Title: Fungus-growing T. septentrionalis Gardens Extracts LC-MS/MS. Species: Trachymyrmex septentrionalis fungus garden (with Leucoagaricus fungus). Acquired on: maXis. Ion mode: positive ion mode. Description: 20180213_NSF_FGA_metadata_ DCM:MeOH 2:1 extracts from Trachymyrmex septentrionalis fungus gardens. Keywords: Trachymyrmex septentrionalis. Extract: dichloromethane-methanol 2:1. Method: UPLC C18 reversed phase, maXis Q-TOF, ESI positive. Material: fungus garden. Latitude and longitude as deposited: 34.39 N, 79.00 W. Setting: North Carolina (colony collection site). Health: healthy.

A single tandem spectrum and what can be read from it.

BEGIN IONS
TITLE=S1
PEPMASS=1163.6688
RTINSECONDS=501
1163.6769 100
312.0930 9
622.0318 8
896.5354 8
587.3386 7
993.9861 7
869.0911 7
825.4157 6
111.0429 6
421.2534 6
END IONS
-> Best ion formula, uncertain: C60H100NaO20+. This ion alone may not settle the call.
